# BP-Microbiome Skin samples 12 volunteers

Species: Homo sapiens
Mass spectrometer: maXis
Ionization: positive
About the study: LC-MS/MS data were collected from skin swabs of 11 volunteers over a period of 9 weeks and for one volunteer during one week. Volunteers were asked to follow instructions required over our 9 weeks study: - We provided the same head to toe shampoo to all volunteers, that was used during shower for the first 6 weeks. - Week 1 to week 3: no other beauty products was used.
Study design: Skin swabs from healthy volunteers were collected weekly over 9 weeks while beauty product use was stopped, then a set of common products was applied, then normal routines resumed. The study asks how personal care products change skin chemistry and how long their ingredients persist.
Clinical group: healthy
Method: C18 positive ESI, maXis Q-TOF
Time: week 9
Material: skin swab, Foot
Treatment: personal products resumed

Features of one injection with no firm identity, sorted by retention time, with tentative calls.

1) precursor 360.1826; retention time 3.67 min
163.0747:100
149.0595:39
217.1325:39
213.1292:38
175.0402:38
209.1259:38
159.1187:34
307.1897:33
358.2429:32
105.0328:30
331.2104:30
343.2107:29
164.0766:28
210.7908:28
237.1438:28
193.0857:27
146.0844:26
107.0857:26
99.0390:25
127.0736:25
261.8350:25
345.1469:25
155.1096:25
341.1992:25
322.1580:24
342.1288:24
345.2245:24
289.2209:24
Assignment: Low-mass fragments fit 107.0857 C8H11+.

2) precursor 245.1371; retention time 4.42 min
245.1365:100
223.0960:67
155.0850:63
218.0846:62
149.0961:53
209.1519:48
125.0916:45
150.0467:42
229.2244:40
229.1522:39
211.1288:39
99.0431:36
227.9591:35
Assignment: Tentative composition C12H21O5+. Possibly formed in the source. Some main peaks are unassigned, so the spectrum may be mixed.

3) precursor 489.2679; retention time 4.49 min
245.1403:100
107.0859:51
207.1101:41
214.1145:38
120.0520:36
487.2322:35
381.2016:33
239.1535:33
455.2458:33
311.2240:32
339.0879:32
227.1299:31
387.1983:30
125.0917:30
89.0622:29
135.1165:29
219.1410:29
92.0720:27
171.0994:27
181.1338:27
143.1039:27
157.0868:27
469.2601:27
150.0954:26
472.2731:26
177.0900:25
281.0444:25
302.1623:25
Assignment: Possibly a dimer of the ion at 245.1403. Precursor loses HF to 469.2601. Low-mass fragments fit 135.1165 C10H15+, 107.0859 C8H11+, 92.0720 C3H10NO2+.

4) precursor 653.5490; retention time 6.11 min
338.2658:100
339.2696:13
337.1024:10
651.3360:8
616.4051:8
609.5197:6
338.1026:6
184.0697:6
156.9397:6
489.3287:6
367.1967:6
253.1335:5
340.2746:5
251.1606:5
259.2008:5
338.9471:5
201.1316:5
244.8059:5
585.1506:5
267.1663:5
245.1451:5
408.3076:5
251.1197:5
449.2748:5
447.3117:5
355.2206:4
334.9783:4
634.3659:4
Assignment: Tentative composition C36H74N2NaO6+. This ion alone may not settle the call. Confidence 0.62.
Peak assignments: 245.1451 C9H22N2NaO4+; 267.1663 C12H24N2NaO3+; 408.3076 C22H43NNaO4+

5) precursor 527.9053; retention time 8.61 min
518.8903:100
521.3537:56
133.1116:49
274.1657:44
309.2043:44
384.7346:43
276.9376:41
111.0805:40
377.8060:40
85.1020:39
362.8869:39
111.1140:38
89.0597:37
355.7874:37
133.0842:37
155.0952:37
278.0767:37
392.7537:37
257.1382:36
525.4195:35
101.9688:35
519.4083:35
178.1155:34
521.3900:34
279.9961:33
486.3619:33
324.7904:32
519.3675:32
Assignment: Low-mass fragments fit 89.0597 C4H9O2+, 85.1020 C6H13+. Commonly read as 89.0597 (polyethylene glycol unit), though other structures fit.
